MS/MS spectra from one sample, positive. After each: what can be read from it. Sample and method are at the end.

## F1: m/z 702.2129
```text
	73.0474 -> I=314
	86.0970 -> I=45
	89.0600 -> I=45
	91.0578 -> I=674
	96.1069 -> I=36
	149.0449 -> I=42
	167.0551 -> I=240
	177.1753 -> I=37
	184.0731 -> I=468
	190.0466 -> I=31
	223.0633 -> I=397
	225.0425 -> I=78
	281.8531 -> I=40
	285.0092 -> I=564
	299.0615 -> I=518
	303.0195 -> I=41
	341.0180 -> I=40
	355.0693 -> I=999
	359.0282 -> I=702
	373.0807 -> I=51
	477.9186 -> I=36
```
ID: Reads as siloxane background ion. (p = 0.95). Retention time: 15.4 min.

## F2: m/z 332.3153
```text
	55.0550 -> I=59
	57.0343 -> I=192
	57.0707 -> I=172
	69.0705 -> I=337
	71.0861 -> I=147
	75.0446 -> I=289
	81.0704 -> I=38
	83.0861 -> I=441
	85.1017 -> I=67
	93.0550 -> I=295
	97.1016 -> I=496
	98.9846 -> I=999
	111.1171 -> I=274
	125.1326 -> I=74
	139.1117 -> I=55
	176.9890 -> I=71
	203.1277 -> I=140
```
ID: C19H42NO3+; most likely C19H38O3 as [M+NH4]+. No structure assigned. (p = 0.77). Retention time: 15.5 min.
Assigned peaks: 139.1117 C9H15O+ (C10H27NO2 lost); 125.1326 C9H17+; 111.1171 C8H15+; 97.1016 C7H13+; 93.0550 C3H9O3+; 85.1017 C6H13+; 83.0861 C6H11+; 75.0446 C3H7O2+; 71.0861 C5H11+; 69.0705 C5H9+; 57.0707 C4H9+; 57.0343 C3H5O+; 55.0550 C4H7+

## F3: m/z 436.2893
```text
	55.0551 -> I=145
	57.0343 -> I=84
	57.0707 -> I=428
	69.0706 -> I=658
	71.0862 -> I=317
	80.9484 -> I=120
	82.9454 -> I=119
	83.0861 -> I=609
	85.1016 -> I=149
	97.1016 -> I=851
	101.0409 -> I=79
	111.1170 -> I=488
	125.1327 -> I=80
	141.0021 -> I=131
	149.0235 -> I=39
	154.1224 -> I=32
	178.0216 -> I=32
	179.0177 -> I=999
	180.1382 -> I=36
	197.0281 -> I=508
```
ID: Small ions: 125.1327 C9H17+, 111.1170 C8H15+, 97.1016 C7H13+, 85.1016 C6H13+, 83.0861 C6H11+, 71.0862 C5H11+, 69.0706 C5H9+. Retention time: 15.5 min.

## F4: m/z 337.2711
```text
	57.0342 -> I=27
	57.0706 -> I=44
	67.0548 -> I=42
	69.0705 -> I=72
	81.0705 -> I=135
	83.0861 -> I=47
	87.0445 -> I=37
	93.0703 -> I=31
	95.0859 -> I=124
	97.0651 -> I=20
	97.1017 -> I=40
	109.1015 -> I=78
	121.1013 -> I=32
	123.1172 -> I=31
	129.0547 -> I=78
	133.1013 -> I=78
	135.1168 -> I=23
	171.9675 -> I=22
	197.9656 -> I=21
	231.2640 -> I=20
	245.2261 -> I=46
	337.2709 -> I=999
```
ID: A weak lead: MG O-16:1, C19H38O3, [M+Na]+. This ion alone may not settle the call. (p = 0.52). Retention time: 15.5 min.
Assigned peaks: 337.2709 precursor; 245.2261 C18H29+ (CH9NaO3 lost); 135.1168 C10H15+; 133.1013 C10H13+; 123.1172 C9H15+; 121.1013 C9H13+; 109.1015 C8H13+; 97.1017 C7H13+; 97.0651 C6H9O+; 95.0859 C7H11+; 93.0703 C7H9+; 87.0445 C4H7O2+; 83.0861 C6H11+; 81.0705 C6H9+; 69.0705 C5H9+; 67.0548 C5H7+; 57.0706 C4H9+; 57.0342 C3H5O+

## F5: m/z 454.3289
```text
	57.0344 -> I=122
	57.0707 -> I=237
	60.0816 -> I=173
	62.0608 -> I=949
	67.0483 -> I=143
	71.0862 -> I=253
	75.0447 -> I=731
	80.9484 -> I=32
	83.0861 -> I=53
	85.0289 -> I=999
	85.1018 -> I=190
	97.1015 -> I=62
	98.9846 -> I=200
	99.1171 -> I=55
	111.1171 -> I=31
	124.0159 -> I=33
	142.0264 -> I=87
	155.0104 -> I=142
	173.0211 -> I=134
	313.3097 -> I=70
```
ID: A weak lead: LPE O-17:0, C22H48NO6P, [M+H]+. (p = 0.59). Retention time: 15.5 min.
Assigned peaks: 173.0211 C3H10O6P+; 155.0104 C3H8O5P+; 142.0264 C2H9NO4P+; 99.1171 C7H15+; 98.9846 H4O4P+; 97.1015 C7H13+; 85.1018 C6H13+; 85.0289 C4H5O2+; 83.0861 C6H11+; 75.0447 C3H7O2+; 71.0862 C5H11+; 62.0608 C2H8NO+; 60.0816 C3H10N+; 57.0707 C4H9+; 57.0344 C3H5O+

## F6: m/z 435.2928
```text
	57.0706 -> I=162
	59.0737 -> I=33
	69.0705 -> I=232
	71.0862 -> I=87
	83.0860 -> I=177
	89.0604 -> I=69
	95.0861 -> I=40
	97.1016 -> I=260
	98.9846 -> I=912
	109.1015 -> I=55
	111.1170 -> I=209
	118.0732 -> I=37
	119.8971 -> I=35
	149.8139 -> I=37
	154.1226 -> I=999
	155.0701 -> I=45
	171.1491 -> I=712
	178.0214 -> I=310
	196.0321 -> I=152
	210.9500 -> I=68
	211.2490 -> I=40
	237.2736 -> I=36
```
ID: Small ions: 154.1226 C9H16NO+, 111.1170 C8H15+, 109.1015 C8H13+, 97.1016 C7H13+, 89.0604 C4H9O2+, 83.0860 C6H11+, 71.0862 C5H11+, 69.0705 C5H9+. Retention time: 15.5 min.

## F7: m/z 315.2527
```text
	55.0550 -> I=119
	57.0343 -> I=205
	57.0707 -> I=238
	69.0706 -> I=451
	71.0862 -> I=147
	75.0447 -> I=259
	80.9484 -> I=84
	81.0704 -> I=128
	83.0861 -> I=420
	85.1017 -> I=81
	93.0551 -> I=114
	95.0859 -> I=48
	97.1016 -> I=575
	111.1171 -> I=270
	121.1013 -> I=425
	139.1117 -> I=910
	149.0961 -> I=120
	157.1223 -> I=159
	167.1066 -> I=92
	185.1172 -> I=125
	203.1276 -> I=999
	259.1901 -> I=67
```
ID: Likely Dibutyl sebacate, CCCCOC(=O)CCCCCCCCC(=O)OCCCC (C18H34O4, [M+H]+). Likely class: Fatty Acyls. (p = 0.87). Retention time: 15.6 min.
Assigned peaks: 203.1276 C10H19O4+ (C8H16 lost); 185.1172 C10H17O3+ (C8H18O lost); 167.1066 C10H15O2+ (C8H20O2 lost); 157.1223 C9H17O2+ (*CCCCC(=O)OCCCC); 149.0961 C10H13O+ (C8H22O3 lost); 139.1117 C9H15O+ (C9H20O3 lost); 121.1013 C9H13+ (C9H22O4 lost); 111.1171 C8H15+; 97.1016 C7H13+; 95.0859 C7H11+; 93.0551 C3H9O3+; 85.1017 C6H13+; 83.0861 C6H11+; 81.0704 C6H9+; 75.0447 C3H7O2+; 71.0862 C5H11+; 69.0706 C5H9+; 57.0707 C4H9+ (*CCCC); 57.0343 C3H5O+; 55.0550 C4H7+
Chance of each structure for C18H34O4 [M+H]+: Dibutyl sebacate, CCCCOC(=O)CCCCCCCCC(=O)OCCCC, p=87%; something else, p=13%

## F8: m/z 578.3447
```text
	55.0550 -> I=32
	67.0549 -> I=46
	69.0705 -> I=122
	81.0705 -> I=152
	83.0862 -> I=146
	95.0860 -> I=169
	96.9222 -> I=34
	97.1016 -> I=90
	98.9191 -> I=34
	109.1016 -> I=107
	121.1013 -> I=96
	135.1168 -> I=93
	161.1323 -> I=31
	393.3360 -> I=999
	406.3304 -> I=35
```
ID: Composition C28H53NO9P+; not identified further. Retention time: 15.6 min.

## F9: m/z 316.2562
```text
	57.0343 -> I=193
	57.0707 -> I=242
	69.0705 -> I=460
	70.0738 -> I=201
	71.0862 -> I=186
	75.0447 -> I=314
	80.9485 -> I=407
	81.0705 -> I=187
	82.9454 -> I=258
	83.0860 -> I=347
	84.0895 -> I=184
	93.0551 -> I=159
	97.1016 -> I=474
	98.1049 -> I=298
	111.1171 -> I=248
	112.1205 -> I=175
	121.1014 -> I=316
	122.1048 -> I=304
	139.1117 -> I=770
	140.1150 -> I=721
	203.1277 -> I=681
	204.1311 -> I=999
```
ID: Composition C18H35O4+; not identified further. The selected precursor is its M+1 isotope peak. (p = 0.98). Retention time: 15.6 min.

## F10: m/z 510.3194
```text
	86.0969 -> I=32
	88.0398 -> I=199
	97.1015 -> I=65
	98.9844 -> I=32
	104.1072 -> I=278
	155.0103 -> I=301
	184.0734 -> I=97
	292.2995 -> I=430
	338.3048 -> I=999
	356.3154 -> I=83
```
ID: Composition C24H49NO8P+; not identified further. Retention time: 15.7 min.

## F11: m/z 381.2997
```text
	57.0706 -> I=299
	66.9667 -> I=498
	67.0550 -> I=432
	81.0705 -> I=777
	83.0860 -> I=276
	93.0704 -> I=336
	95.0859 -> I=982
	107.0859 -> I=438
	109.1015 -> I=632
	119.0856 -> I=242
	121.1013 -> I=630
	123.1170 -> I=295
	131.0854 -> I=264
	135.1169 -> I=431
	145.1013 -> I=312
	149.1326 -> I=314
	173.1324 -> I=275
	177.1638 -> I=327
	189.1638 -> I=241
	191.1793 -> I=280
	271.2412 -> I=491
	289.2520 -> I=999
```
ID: Composition C23H41O4+; not identified further. (p = 1.00). Retention time: 15.7 min.
Assigned peaks: 191.1793 C14H23+ (C9H18O4 lost); 189.1638 C14H21+ (C9H20O4 lost); 177.1638 C13H21+; 173.1324 C13H17+; 149.1326 C11H17+; 145.1013 C11H13+; 135.1169 C10H15+; 131.0854 C10H11+; 123.1170 C9H15+; 121.1013 C9H13+; 119.0856 C9H11+; 109.1015 C8H13+; 107.0859 C8H11+; 95.0859 C7H11+; 93.0704 C7H9+; 83.0860 C6H11+; 81.0705 C6H9+; 67.0550 C5H7+; 57.0706 C4H9+

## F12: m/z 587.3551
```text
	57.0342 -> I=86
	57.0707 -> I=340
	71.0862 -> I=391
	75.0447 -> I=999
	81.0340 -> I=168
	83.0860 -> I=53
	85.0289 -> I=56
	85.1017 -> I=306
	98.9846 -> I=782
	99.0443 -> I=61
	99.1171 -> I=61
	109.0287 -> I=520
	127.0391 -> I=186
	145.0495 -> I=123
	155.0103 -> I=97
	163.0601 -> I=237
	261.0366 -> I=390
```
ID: C27H56O11P+; most likely C27H55O11P as [M+H]+. No structure assigned. (p = 0.98). Retention time: 15.7 min.
Assigned peaks: 163.0601 C6H11O5+; 155.0103 C3H8O5P+; 145.0495 C6H9O4+; 127.0391 C6H7O3+; 109.0287 C6H5O2+; 99.1171 C7H15+; 99.0443 C5H7O2+; 98.9846 H4O4P+; 85.1017 C6H13+; 85.0289 C4H5O2+; 83.0860 C6H11+; 81.0340 C5H5O+; 75.0447 C3H7O2+; 71.0862 C5H11+; 57.0707 C4H9+; 57.0342 C3H5O+

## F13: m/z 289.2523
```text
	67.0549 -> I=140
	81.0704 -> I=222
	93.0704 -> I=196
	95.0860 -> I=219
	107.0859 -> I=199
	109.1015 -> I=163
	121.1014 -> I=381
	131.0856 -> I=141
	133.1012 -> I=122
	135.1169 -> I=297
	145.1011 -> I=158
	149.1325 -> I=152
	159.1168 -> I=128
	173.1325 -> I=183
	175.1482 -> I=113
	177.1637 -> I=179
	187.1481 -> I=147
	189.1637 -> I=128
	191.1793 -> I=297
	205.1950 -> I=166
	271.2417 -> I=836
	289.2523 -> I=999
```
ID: Composition C20H33O+; not identified further. (p = 1.00). Retention time: 15.7 min.
Assigned peaks: 289.2523 precursor; 205.1950 C15H25+ (C5H8O lost); 191.1793 C14H23+ (C6H10O lost); 189.1637 C14H21+ (C6H12O lost); 187.1481 C14H19+ (C6H14O lost); 177.1637 C13H21+ (C7H12O lost); 175.1482 C13H19+ (C7H14O lost); 173.1325 C13H17+ (C7H16O lost); 159.1168 C12H15+ (C8H18O lost); 149.1325 C11H17+ (C9H16O lost); 145.1011 C11H13+ (C9H20O lost); 135.1169 C10H15+ (C10H18O lost); 133.1012 C10H13+ (C10H20O lost); 131.0856 C10H11+ (C10H22O lost); 121.1014 C9H13+ (C11H20O lost); 109.1015 C8H13+ (C12H20O lost); 107.0859 C8H11+ (C12H22O lost); 95.0860 C7H11+ (C13H22O lost); 93.0704 C7H9+ (C13H24O lost); 81.0704 C6H9+; 67.0549 C5H7+

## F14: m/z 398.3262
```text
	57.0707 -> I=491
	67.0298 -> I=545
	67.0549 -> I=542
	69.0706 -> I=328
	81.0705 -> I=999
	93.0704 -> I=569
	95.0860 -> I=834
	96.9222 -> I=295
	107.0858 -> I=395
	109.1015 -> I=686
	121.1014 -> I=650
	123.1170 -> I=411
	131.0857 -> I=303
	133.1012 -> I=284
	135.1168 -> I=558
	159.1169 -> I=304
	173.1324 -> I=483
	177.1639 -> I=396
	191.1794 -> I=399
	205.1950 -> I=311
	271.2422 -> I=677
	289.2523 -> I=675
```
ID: Likely the lipid MG 20:3 (C23H40O4, [M+NH4]+). (p = 0.79). Retention time: 15.7 min.
Assigned peaks: 271.2422 C20H31+ (C3H13NO4 lost); 205.1950 C15H25+ (C8H19NO4 lost); 191.1794 C14H23+; 177.1639 C13H21+; 173.1324 C13H17+; 159.1169 C12H15+; 135.1168 C10H15+; 133.1012 C10H13+; 131.0857 C10H11+; 123.1170 C9H15+; 121.1014 C9H13+; 109.1015 C8H13+; 107.0858 C8H11+; 95.0860 C7H11+; 93.0704 C7H9+; 81.0705 C6H9+; 69.0706 C5H9+; 67.0549 C5H7+; 57.0707 C4H9+

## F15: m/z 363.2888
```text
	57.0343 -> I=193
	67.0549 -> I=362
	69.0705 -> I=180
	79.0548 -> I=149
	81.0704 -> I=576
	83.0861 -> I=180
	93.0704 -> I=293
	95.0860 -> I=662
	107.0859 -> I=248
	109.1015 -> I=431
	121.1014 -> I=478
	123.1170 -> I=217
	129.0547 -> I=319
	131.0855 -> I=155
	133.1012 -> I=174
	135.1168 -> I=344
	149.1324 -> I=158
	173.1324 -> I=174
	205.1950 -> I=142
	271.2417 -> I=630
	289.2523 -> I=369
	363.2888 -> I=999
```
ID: Likely the lipid MG 20:3 (C23H40O4, [M+H-H2O]+). (p = 0.77). Retention time: 15.7 min.
Assigned peaks: 363.2888 precursor; 205.1950 C15H25+ (C8H14O3 lost); 173.1324 C13H17+ (C10H22O3 lost); 149.1324 C11H17+; 135.1168 C10H15+; 133.1012 C10H13+; 131.0855 C10H11+; 129.0547 C6H9O3+; 123.1170 C9H15+; 121.1014 C9H13+; 109.1015 C8H13+; 107.0859 C8H11+; 95.0860 C7H11+; 93.0704 C7H9+; 83.0861 C6H11+; 81.0704 C6H9+; 79.0548 C6H7+; 69.0705 C5H9+; 67.0549 C5H7+; 57.0343 C3H5O+

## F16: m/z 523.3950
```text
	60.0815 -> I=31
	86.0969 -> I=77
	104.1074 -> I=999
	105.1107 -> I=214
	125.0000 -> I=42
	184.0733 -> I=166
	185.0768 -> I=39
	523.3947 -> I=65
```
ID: Small ions: 104.1074 C5H14NO+, 86.0969 C5H12N+. Commonly read as 104.1074 (choline), though other structures fit. Formula candidates: C26H55N2O8+ (66% of fragment height). Retention time: 15.8 min.

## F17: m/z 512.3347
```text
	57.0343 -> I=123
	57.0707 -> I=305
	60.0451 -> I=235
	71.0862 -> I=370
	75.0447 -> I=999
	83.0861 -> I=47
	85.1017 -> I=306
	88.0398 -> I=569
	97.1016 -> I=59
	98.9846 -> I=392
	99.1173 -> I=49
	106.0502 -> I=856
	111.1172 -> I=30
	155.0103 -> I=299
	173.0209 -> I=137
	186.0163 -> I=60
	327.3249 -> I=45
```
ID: Likely the lipid LPS O-18:0 (C24H50NO8P, [M+H]+). (p = 0.76). Retention time: 15.8 min.
Assigned peaks: 186.0163 C3H9NO6P+; 173.0209 C3H10O6P+; 155.0103 C3H8O5P+; 106.0502 C3H8NO3+; 99.1173 C7H15+; 98.9846 H4O4P+; 97.1016 C7H13+; 88.0398 C3H6NO2+; 85.1017 C6H13+; 83.0861 C6H11+; 75.0447 C3H7O2+; 71.0862 C5H11+; 60.0451 C2H6NO+; 57.0707 C4H9+; 57.0343 C3H5O+

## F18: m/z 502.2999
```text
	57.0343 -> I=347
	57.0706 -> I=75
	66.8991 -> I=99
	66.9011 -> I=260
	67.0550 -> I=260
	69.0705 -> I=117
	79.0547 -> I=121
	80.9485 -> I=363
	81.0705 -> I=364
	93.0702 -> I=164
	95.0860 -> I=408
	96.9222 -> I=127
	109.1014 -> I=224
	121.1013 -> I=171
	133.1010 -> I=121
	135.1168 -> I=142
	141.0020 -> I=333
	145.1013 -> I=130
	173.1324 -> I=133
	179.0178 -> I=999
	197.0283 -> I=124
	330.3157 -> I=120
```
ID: Small ions: 145.1013 C11H13+, 135.1168 C10H15+, 133.1010 C10H13+, 121.1013 C9H13+, 109.1014 C8H13+, 95.0860 C7H11+, 93.0702 C7H9+, 81.0705 C6H9+, 79.0547 C6H7+, 69.0705 C5H9+. Retention time: 15.8 min.

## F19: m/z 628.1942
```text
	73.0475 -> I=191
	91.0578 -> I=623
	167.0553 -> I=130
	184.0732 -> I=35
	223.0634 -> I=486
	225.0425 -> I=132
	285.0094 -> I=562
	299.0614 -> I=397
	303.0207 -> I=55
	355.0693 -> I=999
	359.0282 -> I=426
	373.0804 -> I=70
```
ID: Reads as siloxane background ion. (p = 0.95). Retention time: 15.8 min.

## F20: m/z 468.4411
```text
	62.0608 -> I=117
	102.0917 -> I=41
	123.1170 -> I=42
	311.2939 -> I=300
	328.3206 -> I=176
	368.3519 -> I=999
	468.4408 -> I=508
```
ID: Composition C29H58NO3+; not identified further. Retention time: 15.8 min.

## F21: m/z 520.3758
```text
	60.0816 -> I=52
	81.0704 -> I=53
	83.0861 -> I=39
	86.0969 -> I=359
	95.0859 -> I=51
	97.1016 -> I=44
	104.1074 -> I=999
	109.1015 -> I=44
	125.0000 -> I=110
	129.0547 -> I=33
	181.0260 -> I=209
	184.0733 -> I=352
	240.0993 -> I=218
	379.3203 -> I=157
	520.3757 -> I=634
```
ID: C27H55NO6P+; most likely C27H54NO6P as [M+H]+. No structure assigned. (p = 0.90). Retention time: 15.8 min.
Assigned peaks: 520.3757 precursor; 240.0993 C8H19NO5P+; 184.0733 C5H15NO4P+; 181.0260 C5H10O5P+; 125.0000 C2H6O4P+; 109.1015 C8H13+; 104.1074 C5H14NO+; 97.1016 C7H13+; 95.0859 C7H11+; 86.0969 C5H12N+; 81.0704 C6H9+; 60.0816 C3H10N+

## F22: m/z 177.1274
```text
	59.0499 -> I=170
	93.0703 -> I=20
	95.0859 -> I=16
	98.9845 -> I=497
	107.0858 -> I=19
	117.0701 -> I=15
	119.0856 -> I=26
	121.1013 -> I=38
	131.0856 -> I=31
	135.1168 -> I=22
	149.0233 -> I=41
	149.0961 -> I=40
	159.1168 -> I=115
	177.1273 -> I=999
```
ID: Composition C12H17O+; not identified further. Retention time: 15.9 min.

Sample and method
Organism listed for the study: Bathymodiolus antarcticus|1684310
Acquired on: Q Exactive
Preparation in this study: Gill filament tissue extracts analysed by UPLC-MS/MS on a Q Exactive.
This injection: material: gill filament
Project: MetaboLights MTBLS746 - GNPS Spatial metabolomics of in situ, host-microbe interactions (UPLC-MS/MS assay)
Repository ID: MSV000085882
